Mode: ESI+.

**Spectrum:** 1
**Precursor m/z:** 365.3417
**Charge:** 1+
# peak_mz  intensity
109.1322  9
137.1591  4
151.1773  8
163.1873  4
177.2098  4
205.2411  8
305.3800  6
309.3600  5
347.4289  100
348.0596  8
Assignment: The ion is C24H45O2+. This scan alone may not settle the call. Some main peaks are unassigned, so the spectrum may be mixed. Eluted at 27.2 min.

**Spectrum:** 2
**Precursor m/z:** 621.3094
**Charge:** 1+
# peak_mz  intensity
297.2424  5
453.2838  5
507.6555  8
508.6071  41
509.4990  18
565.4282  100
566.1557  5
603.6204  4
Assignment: Tentative composition C33H51O7P2+. This scan alone may not settle the call. Some main peaks are unassigned, so the spectrum may be mixed. Eluted at 27.2 min.

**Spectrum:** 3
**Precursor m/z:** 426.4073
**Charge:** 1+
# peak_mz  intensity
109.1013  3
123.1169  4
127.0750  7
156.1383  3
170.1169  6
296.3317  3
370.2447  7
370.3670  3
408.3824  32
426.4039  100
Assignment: By mass alone: 156.1383 C9H18NO+, 123.1169 C9H15+, 109.1013 C8H13+. Eluted at 27.3 min.

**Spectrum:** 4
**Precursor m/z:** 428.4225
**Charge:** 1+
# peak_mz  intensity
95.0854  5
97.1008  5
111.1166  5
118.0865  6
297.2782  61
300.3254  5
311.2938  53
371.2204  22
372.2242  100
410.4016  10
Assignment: By mass alone: 118.0865 C5H12NO2+, 111.1166 C8H15+, 97.1008 C7H13+. Eluted at 27.3 min.

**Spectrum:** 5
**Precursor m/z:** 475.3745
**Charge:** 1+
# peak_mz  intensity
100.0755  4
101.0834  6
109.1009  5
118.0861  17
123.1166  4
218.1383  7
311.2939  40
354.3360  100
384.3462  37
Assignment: Formula candidates: C25H51N2O6+ (score 0.68, explains 97%). The first would be C25H50N2O6 as [M+H]+. If C25H51N2O6+: assigned ions: 384.3462 C23H46NO3+, 354.3360 C22H44NO2+, 311.2939 C20H39O2+, 218.1383 C10H20NO4+, 123.1166 C9H15+, 118.0861 C5H12NO2+, 109.1009 C8H13+, 100.0755 C5H10NO+. Eluted at 27.4 min.

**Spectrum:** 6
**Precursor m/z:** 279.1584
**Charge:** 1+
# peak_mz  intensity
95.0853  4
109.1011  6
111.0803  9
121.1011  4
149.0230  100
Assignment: C16H23O4+; most likely C16H22O4 as [M+H]+. No structure assigned. Likely class: Benzene and substituted derivatives. Estimated probability 0.95. Eluted at 27.4 min.
Peak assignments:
m/z 95.0853 C7H11+
m/z 109.1011 C8H13+
m/z 111.0803 C7H11O+
m/z 121.1011 C9H13+
m/z 149.0230 C8H5O3+
Structure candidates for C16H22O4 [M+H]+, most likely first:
0.30 Dibutyl phthalate, CCCCOC(=O)c1ccccc1C(=O)OCCCC
0.07 Diisobutyl phthalate, CC(C)COC(=O)c1ccccc1C(=O)OCC(C)C
0.05 MEHP, CCCCC(CC)COC(=O)c1ccccc1C(=O)O
0.58 other

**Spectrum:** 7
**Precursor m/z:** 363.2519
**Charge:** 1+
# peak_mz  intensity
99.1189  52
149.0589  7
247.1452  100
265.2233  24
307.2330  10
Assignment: Tentative composition C22H35O4+. Some main peaks are unassigned, so the spectrum may be mixed. Eluted at 27.4 min.

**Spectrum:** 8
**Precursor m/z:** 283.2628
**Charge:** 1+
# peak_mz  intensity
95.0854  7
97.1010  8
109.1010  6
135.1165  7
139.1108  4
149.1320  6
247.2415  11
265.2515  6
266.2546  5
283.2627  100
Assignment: C18H35O2+; most likely C18H34O2 as [M+H]+. No structure assigned. Estimated probability 0.74. Eluted at 27.5 min.
Peak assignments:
m/z 95.0854 C7H11+
m/z 97.1010 C7H13+
m/z 109.1010 C8H13+
m/z 135.1165 C10H15+
m/z 139.1108 C9H15O+
m/z 149.1320 C11H17+
m/z 247.2415 C18H31+
m/z 265.2515 C18H33O+
m/z 283.2627 C18H35O2+ (precursor)

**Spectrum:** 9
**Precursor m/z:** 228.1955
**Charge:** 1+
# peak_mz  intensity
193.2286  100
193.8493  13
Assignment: The ion is C13H26NO2+. Some main peaks are unassigned, so the spectrum may be mixed. Eluted at 27.5 min.

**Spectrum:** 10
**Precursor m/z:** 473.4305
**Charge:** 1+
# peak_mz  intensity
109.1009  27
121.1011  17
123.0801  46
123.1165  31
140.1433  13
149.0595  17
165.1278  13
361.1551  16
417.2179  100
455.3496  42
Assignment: By mass alone: 165.1278 C11H17O+, 140.1433 C9H18N+, 123.1165 C9H15+, 121.1011 C9H13+, 109.1009 C8H13+. Eluted at 27.5 min.

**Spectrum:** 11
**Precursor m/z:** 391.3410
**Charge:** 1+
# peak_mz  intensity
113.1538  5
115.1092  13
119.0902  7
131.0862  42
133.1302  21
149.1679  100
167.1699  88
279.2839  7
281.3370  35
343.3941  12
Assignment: The ion is C22H47O5+. This scan alone may not settle the call. Some main peaks are unassigned, so the spectrum may be mixed. Eluted at 27.5 min.

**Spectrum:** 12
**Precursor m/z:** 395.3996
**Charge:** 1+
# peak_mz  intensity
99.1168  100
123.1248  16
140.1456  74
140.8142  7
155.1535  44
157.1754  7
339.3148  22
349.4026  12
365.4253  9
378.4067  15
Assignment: Tentative composition C25H51N2O+. This scan alone may not settle the call. Estimated probability 0.76. Eluted at 27.6 min.
Peak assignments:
m/z 99.1168 C7H15+
m/z 155.1535 C9H19N2+

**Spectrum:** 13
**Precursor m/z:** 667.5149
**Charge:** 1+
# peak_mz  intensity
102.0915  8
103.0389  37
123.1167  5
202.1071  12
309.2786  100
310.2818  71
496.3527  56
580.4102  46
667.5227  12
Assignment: Likely inorganic or metal-containing ion. This scan alone may not settle the call. Estimated probability 0.78. Eluted at 27.6 min.

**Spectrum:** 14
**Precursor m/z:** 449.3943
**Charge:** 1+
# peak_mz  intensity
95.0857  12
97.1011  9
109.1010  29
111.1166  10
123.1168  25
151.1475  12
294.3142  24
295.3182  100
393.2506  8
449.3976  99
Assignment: By mass alone: 151.1475 C11H19+, 123.1168 C9H15+, 111.1166 C8H15+, 109.1010 C8H13+, 97.1011 C7H13+, 95.0857 C7H11+. Eluted at 27.6 min.

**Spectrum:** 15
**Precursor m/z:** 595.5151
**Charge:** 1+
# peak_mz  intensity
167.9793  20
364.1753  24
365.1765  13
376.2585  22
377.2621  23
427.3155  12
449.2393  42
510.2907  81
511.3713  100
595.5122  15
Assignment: No annotation. Eluted at 27.7 min.

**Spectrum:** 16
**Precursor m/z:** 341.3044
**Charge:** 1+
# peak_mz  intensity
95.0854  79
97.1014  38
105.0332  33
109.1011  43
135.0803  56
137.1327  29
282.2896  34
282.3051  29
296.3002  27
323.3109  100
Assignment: Tentative composition C21H41O3+. Eluted at 27.7 min.

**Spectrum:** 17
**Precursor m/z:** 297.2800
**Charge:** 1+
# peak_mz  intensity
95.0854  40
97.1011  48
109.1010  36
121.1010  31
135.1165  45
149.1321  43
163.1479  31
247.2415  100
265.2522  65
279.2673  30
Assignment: C19H37O2+; most likely C19H36O2 as [M+H]+. No structure assigned. Likely class: Fatty Acyls. Estimated probability 0.97. Eluted at 27.8 min.
Peak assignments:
m/z 95.0854 C7H11+
m/z 97.1011 C7H13+
m/z 109.1010 C8H13+
m/z 121.1010 C9H13+
m/z 135.1165 C10H15+
m/z 149.1321 C11H17+
m/z 163.1479 C12H19+
m/z 247.2415 C18H31+
m/z 265.2522 C18H33O+
m/z 279.2673 C19H35O+

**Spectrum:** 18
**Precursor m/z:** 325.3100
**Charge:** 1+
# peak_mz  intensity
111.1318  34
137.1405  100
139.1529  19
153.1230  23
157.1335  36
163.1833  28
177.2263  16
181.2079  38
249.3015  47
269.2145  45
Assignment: The ion is C21H41O2+. This scan alone may not settle the call. Some main peaks are unassigned, so the spectrum may be mixed. Eluted at 27.8 min.

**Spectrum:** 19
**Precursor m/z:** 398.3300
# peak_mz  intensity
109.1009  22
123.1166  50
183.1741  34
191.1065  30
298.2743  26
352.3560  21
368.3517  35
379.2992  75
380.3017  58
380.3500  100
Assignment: By mass alone: 123.1166 C9H15+, 109.1009 C8H13+. Eluted at 27.8 min.

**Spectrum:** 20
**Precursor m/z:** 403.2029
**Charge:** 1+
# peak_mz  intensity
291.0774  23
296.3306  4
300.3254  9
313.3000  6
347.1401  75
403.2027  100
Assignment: Tentative composition C23H32O4P+. Estimated probability 0.67. Eluted at 27.9 min.
Peak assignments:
m/z 291.0774 C15H16O4P+
m/z 347.1401 C19H24O4P+
m/z 403.2027 C23H32O4P+ (precursor)
Structure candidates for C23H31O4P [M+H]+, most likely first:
0.46 Cc1cc2c(c(C(C)(C)C)c1)OP(=O)(O)Oc1c(cc(C)cc1C(C)(C)C)C2
0.54 other

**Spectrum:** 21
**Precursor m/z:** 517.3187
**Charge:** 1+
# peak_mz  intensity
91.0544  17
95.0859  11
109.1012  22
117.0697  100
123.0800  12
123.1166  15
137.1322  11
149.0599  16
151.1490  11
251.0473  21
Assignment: By mass alone: 137.1322 C10H17+, 123.1166 C9H15+, 117.0697 C9H9+, 109.1012 C8H13+, 95.0859 C7H11+, 91.0544 C7H7+. Often a marker: 91.0544 (benzyl or tropylium); isomers are possible. Eluted at 28.0 min.

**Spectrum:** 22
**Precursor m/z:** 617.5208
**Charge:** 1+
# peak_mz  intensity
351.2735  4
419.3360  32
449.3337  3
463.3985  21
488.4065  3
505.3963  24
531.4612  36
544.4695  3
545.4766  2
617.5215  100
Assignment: Likely inorganic or metal-containing ion. This scan alone may not settle the call. Estimated probability 0.78. Eluted at 28.1 min.

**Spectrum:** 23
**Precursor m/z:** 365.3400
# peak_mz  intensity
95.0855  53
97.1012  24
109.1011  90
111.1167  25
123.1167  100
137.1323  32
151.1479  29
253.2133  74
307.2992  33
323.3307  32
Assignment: C24H45O2+; most likely C24H44O2 as [M+H]+. No structure assigned. Estimated probability 0.81. Eluted at 28.2 min.
Peak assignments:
m/z 95.0855 C7H11+
m/z 97.1012 C7H13+
m/z 109.1011 C8H13+
m/z 111.1167 C8H15+
m/z 123.1167 C9H15+
m/z 137.1323 C10H17+
m/z 151.1479 C11H19+
m/z 307.2992 C21H39O+
m/z 323.3307 C22H43O+

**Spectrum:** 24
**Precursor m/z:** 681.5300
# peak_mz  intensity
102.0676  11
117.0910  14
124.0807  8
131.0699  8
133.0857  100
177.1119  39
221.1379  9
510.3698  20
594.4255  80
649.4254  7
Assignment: Not annotated. Eluted at 28.2 min.

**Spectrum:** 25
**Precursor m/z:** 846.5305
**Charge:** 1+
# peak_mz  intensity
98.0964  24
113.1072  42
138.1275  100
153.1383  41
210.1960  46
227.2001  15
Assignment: By mass alone: 153.1383 C9H17N2+, 138.1275 C9H16N+, 113.1072 C6H13N2+, 98.0964 C6H12N+. Eluted at 28.3 min.

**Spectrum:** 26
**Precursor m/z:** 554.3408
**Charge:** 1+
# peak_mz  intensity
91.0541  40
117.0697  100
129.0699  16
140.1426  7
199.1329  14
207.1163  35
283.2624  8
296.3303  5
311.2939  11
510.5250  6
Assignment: By mass alone: 140.1426 C9H18N+, 129.0699 C10H9+, 117.0697 C9H9+, 91.0541 C7H7+. Often a marker: 91.0541 (benzyl or tropylium); isomers are possible. Eluted at 28.4 min.

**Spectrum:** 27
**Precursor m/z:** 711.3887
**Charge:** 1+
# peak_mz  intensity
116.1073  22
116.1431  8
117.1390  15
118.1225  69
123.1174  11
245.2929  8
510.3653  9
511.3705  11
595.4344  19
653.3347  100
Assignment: By mass alone: 123.1174 C9H15+, 118.1225 C6H16NO+, 117.1390 C6H17N2+, 116.1431 C7H18N+, 116.1073 C6H14NO+. Eluted at 28.4 min.

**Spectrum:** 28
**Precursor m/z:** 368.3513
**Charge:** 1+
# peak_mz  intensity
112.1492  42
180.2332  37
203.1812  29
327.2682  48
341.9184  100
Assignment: Tentative composition C23H46NO2+. Some main peaks are unassigned, so the spectrum may be mixed. Eluted at 28.5 min.

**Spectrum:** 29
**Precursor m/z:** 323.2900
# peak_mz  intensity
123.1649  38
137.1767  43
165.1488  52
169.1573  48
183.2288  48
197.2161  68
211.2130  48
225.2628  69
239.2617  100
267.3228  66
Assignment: Not annotated. Eluted at 28.5 min.

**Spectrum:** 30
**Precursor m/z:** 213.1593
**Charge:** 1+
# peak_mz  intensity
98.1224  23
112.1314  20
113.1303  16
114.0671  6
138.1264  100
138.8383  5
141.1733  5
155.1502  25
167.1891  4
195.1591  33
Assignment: C11H21N2O2+; most likely C11H20N2O2 as [M+H]+. No structure assigned. Some main peaks are unassigned, so the spectrum may be mixed. Eluted at 28.6 min.

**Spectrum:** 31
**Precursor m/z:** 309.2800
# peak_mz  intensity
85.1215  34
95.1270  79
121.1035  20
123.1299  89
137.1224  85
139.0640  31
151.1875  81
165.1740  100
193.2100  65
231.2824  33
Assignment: The ion is C20H37O2+. This scan alone may not settle the call. Some main peaks are unassigned, so the spectrum may be mixed. Eluted at 28.7 min.

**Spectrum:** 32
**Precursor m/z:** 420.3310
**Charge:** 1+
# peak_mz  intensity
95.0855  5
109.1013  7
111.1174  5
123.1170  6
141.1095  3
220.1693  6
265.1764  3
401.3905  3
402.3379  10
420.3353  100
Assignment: By mass alone: 123.1170 C9H15+, 111.1174 C8H15+, 109.1013 C8H13+, 95.0855 C7H11+. Eluted at 28.7 min.

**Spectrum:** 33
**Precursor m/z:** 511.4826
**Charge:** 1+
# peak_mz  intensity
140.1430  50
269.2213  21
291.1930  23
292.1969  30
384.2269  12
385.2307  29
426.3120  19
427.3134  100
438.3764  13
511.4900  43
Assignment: By mass alone: 140.1430 C9H18N+. Eluted at 28.7 min.

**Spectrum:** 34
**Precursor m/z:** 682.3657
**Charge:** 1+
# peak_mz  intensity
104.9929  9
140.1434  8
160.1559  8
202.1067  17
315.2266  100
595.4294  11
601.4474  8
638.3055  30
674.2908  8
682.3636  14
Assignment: By mass alone: 160.1559 C6H18N5+, 140.1434 C9H18N+. Eluted at 28.8 min.

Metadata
Source: Homo sapiens
Acquired on: LTQ Orbitrap Velos
Study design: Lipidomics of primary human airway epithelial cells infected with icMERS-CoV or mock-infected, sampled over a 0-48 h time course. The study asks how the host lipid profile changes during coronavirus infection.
Treatment: icMERS-CoV infection
Material: primary human airway epithelial cells
Time: 48 h
Method: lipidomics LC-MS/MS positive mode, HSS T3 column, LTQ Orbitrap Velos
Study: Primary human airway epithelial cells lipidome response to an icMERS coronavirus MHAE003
